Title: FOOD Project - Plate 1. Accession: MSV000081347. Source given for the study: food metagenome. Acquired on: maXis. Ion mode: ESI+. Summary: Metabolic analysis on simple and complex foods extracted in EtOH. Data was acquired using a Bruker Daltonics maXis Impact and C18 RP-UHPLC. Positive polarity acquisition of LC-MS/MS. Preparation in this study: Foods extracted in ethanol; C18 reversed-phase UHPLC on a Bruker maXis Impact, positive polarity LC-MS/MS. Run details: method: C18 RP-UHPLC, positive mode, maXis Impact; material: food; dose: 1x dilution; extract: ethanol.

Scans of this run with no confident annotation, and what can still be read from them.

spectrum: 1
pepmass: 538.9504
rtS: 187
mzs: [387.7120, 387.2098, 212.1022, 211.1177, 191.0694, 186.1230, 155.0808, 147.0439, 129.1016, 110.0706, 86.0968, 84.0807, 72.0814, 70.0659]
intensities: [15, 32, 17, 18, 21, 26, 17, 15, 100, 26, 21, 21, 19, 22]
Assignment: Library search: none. Formula: undetermined. By mass alone: 86.0968 C5H12N+, 84.0807 C5H10N+, 72.0814 C4H10N+, 70.0659 C4H8N+. Often a marker: 86.0968 (leucine or isoleucine immonium), 84.0807 (lysine or pipecolate immonium), 70.0659 (proline immonium); isomers are possible.

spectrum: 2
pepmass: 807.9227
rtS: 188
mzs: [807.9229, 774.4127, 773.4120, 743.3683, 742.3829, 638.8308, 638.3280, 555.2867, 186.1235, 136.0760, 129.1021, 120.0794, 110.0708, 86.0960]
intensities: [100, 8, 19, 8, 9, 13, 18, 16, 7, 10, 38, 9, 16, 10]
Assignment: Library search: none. Formula: undetermined. By mass alone: 110.0708 C5H8N3+, 86.0960 C5H12N+. Often a marker: 110.0708 (histidine immonium), 86.0960 (leucine or isoleucine immonium); isomers are possible.

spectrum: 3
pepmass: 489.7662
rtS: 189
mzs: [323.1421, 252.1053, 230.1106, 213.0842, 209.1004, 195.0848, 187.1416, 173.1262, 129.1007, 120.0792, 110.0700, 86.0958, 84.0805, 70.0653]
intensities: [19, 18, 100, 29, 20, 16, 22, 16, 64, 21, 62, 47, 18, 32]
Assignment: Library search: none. Formula: undetermined. By mass alone: 86.0958 C5H12N+, 84.0805 C5H10N+, 70.0653 C4H8N+. Often a marker: 86.0958 (leucine or isoleucine immonium), 84.0805 (lysine or pipecolate immonium), 70.0653 (proline immonium); isomers are possible.

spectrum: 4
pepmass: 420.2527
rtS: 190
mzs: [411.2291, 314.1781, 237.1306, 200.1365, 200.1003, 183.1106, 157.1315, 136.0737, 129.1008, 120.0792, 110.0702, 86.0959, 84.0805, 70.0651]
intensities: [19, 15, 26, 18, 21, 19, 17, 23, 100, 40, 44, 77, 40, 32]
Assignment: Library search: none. Formula: undetermined. By mass alone: 86.0959 C5H12N+, 84.0805 C5H10N+, 70.0651 C4H8N+. Often a marker: 86.0959 (leucine or isoleucine immonium), 84.0805 (lysine or pipecolate immonium), 70.0651 (proline immonium); isomers are possible.

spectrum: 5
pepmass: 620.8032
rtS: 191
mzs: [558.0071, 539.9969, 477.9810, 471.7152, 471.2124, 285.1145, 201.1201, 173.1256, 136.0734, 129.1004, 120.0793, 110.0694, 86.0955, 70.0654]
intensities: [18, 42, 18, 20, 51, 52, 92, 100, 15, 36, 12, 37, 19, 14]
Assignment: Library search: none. Formula: undetermined. By mass alone: 86.0955 C5H12N+, 70.0654 C4H8N+. Often a marker: 86.0955 (leucine or isoleucine immonium); isomers are possible.

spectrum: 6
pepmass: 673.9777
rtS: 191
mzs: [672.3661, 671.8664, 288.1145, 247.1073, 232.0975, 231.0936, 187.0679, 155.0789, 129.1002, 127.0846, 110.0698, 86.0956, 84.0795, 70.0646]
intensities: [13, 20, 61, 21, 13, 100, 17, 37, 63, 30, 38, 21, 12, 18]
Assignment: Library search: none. Formula: undetermined. By mass alone: 86.0956 C5H12N+, 70.0646 C4H8N+. Often a marker: 86.0956 (leucine or isoleucine immonium), 70.0646 (proline immonium); isomers are possible.

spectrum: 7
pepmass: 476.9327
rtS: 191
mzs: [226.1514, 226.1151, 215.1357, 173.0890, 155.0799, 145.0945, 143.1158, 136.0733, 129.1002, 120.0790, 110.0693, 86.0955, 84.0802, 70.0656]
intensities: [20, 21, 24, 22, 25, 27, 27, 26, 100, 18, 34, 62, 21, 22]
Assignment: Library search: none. Formula: undetermined. By mass alone: 86.0955 C5H12N+, 84.0802 C5H10N+, 70.0656 C4H8N+. Often a marker: 86.0955 (leucine or isoleucine immonium), 84.0802 (lysine or pipecolate immonium), 70.0656 (proline immonium); isomers are possible.

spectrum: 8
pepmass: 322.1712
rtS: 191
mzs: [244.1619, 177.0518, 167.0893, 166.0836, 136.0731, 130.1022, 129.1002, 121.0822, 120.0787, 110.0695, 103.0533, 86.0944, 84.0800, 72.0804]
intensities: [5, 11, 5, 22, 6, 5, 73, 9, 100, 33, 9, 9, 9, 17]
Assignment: Ion formula probably C14H25N3NaO4+. The call may need more than this one scan.
Annotated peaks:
72.0804 C4H10N+
84.0800 C5H10N+
103.0533 C8H7+
110.0695 C3H9N3Na+
120.0787 C6H11NNa+
136.0731 C6H11NNaO+
166.0836 C7H13NNaO2+
177.0518 C8H10NaO3+
